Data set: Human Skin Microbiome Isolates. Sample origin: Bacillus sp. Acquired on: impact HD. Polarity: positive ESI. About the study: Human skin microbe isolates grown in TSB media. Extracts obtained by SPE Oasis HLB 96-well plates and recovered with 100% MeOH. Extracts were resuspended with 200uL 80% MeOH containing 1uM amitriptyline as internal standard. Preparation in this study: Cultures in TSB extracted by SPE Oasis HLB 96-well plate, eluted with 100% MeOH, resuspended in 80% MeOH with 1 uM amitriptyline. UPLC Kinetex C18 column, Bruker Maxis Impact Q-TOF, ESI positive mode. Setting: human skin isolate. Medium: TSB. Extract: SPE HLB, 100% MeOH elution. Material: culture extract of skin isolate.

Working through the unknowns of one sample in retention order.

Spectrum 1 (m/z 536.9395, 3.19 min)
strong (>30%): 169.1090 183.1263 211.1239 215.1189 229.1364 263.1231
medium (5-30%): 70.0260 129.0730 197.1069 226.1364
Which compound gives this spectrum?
Not annotated.

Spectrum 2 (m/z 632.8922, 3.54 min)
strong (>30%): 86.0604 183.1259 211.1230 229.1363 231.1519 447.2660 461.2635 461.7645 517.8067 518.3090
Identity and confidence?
By mass alone: 86.0604 C4H8NO+.

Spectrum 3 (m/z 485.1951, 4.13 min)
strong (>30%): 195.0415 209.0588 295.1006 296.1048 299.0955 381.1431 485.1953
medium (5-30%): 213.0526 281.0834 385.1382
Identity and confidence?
Not annotated.

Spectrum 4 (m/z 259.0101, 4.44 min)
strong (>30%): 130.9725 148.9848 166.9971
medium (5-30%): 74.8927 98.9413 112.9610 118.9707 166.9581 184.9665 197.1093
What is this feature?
Reads as inorganic or metal-containing ion. This scan alone may not settle the call.

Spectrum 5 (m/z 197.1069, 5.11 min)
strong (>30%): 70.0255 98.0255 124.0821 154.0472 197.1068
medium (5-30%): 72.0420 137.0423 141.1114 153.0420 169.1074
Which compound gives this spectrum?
Unknown.
